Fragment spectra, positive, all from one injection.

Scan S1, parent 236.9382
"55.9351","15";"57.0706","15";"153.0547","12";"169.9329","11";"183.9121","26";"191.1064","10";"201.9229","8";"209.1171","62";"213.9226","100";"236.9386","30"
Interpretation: Likely inorganic or metal-containing ion. Eluted at 745 s.

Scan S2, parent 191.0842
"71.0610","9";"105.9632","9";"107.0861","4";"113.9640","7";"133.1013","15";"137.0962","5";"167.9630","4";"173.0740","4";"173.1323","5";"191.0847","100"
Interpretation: Losses from the precursor: H2O to 173.0740. Fragments with one fitting formula: 71.0610 C3H7N2+. Eluted at 745 s.

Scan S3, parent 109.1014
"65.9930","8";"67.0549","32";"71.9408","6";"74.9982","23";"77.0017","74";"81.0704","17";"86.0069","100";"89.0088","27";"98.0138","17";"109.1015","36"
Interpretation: Losses from the precursor: C2H4 to 81.0704, C3H6 to 67.0549. The ion is C8H13+. Possibly formed in the source. Some main peaks are unassigned, so the spectrum may be mixed. Eluted at 746 s.

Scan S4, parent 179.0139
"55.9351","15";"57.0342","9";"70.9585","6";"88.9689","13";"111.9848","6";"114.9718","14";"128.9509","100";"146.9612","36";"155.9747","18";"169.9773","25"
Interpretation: Likely inorganic or metal-containing ion. Eluted at 747 s.

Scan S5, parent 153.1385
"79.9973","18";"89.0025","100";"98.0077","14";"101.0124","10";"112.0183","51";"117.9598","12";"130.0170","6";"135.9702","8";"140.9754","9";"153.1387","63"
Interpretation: The ion is C9H17N2+. This ion alone may not settle the call. Some main peaks are unassigned, so the spectrum may be mixed. Eluted at 751 s.

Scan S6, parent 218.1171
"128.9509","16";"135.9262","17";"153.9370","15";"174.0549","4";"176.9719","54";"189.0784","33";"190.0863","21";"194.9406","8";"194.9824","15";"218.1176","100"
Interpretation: Losses from the precursor: C2H4 to 190.0863. Peaks explained: 190.0863 C11H12NO2+, 174.0549 C10H8NO2+. Ion formula probably C13H16NO2+. Eluted at 751 s.

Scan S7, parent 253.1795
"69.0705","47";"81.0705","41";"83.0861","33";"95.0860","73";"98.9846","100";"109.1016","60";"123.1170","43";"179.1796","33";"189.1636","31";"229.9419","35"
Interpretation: Losses from the precursor: CH2O2 + H2O to 189.1636, C2H2O3 to 179.1796. Fragments: 109.1016 C8H13+, 95.0860 C7H11+, 69.0705 C5H9+. The ion is C15H25O3+. Eluted at 752 s.

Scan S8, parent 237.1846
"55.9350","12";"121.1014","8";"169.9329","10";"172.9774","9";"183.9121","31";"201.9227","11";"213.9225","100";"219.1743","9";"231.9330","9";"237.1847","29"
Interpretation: Assigned ions: 219.1743 C15H23O+, 121.1014 C9H13+. C15H25O2+; most likely C15H24O2 as [M+H]+. No structure assigned. Some main peaks are unassigned, so the spectrum may be mixed. Eluted at 752 s.

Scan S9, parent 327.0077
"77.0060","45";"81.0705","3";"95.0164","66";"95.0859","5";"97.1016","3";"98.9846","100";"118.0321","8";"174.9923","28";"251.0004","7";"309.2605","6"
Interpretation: The ion is C9H19Cl3O4P+. Eluted at 753 s.

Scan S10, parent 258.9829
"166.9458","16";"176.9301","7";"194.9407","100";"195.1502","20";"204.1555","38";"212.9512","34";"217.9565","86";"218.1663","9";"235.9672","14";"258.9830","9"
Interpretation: Likely inorganic or metal-containing ion. Eluted at 753 s.

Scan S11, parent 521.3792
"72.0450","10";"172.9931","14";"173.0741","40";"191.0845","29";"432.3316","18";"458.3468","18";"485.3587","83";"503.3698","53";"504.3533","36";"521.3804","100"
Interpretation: Losses from the precursor: NH3 to 504.3533, H2O to 503.3698, 2 H2O to 485.3587. Fragments with one fitting formula: 72.0450 C3H6NO+. Eluted at 754 s.

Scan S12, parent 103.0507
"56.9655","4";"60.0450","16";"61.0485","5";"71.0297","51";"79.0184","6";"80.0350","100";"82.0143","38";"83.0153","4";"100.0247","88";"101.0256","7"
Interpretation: Losses from the precursor: HNCO to 60.0450. Fragments with one fitting formula: 60.0450 C2H6NO+. Eluted at 757 s.

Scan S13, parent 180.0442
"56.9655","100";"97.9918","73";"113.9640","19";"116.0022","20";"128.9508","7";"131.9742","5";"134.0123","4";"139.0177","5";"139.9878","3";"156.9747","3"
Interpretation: Probably not a sample metabolite as such: calcium adduct ion, CaC6H10N3O+. Eluted at 758 s.

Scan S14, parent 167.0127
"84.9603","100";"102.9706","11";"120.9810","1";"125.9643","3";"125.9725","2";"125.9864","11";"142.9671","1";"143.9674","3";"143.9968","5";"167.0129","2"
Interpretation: Likely inorganic or metal-containing ion. Eluted at 758 s.

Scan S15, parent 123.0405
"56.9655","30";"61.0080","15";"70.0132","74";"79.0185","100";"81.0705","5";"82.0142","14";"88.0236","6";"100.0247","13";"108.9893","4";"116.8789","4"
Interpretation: Probably not a sample metabolite as such: magnesium adduct ion, MgC4H7N2O+. Eluted at 759 s.

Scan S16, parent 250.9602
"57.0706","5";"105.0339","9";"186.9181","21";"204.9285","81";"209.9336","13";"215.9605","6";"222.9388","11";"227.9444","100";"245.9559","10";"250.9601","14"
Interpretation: Likely inorganic or metal-containing ion. Eluted at 761 s.

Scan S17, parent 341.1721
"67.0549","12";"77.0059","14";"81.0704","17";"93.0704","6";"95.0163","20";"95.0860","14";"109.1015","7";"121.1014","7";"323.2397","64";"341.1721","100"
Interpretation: Main product ions: 95.0860 C7H11+, 81.0704 C6H9+, 67.0549 C5H7+. C19H26NaO4+; most likely C19H26O4 as [M+Na]+. No structure assigned. Eluted at 761 s.

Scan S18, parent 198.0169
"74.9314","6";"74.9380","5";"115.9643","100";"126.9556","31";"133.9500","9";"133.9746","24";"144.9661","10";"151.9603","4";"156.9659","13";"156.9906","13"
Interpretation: Likely inorganic or metal-containing ion. Eluted at 761 s.

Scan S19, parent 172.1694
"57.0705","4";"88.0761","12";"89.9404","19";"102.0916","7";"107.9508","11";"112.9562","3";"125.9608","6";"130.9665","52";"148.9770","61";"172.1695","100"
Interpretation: Main product ions: 102.0916 C5H12NO+, 88.0761 C4H10NO+, 57.0705 C4H9+. C10H22NO+; most likely C10H21NO as [M+H]+. No structure assigned. Some main peaks are unassigned, so the spectrum may be mixed. Eluted at 762 s.

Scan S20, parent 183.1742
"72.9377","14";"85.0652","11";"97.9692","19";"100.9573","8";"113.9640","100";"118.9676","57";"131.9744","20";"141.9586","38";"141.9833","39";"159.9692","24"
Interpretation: C12H23O+; most likely C12H22O as [M+H]+. No structure assigned. Some main peaks are unassigned, so the spectrum may be mixed. Eluted at 764 s.

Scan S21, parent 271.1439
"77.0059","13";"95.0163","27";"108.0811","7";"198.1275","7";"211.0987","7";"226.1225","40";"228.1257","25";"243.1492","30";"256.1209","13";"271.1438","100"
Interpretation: Losses from the precursor: CO to 243.1492, CH3NO to 226.1225. Fragment formulas: 243.1492 C15H19N2O+, 226.1225 C15H16NO+, 198.1275 C14H16N+, 108.0811 C7H10N+. C16H19N2O2+; most likely C16H18N2O2 as [M+H]+. No structure assigned. Eluted at 765 s.

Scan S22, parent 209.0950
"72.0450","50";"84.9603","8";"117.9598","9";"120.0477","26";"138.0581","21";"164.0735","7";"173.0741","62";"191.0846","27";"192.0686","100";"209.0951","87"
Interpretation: Losses from the precursor: NH3 to 192.0686, H2O to 191.0846, 2 H2O to 173.0741. Ion formula probably C7H17N2O3S+. This spectrum alone may not be enough to confirm it. Eluted at 765 s.

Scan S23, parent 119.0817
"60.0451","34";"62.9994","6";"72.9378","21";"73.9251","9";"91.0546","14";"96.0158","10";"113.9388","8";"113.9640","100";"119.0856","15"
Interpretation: Ion formula probably C4H11N2O2+. Some main peaks are unassigned, so the spectrum may be mixed. Eluted at 766 s.

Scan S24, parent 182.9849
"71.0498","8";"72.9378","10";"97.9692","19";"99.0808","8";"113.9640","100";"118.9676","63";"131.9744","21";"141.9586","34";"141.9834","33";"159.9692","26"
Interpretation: Probably not a sample metabolite as such: iron adduct ion, FeC5H7N2O2+. Eluted at 766 s.

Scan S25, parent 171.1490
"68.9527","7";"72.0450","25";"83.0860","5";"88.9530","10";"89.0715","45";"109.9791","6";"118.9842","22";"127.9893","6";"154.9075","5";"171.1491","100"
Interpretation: Main product ions: 89.0715 C3H9N2O+, 83.0860 C6H11+, 72.0450 C3H6NO+. Likely 3-Cyclohexyl-1,1-dimethylurea, CN(C)C(=O)NC1CCCCC1 (C9H18N2O, [M+H]+). Eluted at 766 s.
Possible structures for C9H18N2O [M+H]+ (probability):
- 3-Cyclohexyl-1,1-dimethylurea, CN(C)C(=O)NC1CCCCC1: 72%
- something else: 28%

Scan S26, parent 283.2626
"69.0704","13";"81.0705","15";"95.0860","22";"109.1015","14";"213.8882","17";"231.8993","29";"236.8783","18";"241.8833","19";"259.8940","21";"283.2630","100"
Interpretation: Assigned ions: 109.1015 C8H13+, 95.0860 C7H11+, 81.0705 C6H9+, 69.0704 C5H9+. Ion formula probably C18H35O2+. Eluted at 768 s.

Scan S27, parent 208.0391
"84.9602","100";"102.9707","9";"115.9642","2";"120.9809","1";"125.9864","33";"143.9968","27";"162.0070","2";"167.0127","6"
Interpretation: Probably not a sample metabolite as such: calcium adduct ion, CaC7H10N3O2+. Eluted at 769 s.

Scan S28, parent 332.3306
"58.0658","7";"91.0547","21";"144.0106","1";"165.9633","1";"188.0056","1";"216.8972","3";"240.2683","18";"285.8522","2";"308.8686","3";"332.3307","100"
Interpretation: Benzyl-dimethyl-tetradecylammonium, CCCCCCCCCCCCCC[N+](C)(C)Cc1ccccc1 or a close isomer (C23H42N, [M]+). A better scan would help confirm this. Eluted at 769 s.
Possible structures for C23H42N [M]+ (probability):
- Benzyl-dimethyl-tetradecylammonium, CCCCCCCCCCCCCC[N+](C)(C)Cc1ccccc1: 92%
- something else: 8%

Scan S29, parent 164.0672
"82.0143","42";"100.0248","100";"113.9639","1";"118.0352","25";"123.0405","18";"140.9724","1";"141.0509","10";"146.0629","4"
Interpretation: Probably not a sample metabolite as such: magnesium adduct ion, MgC6H10N3O+. Eluted at 769 s.

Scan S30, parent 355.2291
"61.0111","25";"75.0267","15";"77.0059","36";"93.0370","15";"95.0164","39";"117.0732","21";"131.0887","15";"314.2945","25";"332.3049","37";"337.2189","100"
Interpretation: Losses from the precursor: H2O to 337.2189. Eluted at 770 s.

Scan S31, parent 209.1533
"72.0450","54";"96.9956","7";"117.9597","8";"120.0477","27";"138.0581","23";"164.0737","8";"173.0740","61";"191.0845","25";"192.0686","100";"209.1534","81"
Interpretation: Ion formula probably C13H21O2+. This spectrum alone may not be enough to confirm it. Some main peaks are unassigned, so the spectrum may be mixed. Eluted at 770 s.

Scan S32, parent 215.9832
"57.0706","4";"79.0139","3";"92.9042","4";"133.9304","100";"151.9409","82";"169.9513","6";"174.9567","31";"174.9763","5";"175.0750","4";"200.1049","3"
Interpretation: Likely inorganic or metal-containing ion. Eluted at 770 s.

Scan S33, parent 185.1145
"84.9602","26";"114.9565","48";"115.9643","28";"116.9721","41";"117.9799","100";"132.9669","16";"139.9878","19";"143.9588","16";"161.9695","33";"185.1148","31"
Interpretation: Likely inorganic or metal-containing ion. Eluted at 771 s.

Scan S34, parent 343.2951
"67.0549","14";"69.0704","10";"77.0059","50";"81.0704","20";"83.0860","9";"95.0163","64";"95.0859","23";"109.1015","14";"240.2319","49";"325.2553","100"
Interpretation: Ion formula probably C19H39N2O3+. This spectrum alone may not be enough to confirm it. Some main peaks are unassigned, so the spectrum may be mixed. Eluted at 771 s.

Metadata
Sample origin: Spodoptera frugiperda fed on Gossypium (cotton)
Acquired on: Q Exactive
Preparation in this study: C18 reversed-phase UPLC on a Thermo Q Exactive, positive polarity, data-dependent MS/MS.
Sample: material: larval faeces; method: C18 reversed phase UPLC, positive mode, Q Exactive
Title: Massive Cotton pos gutcontent faeces
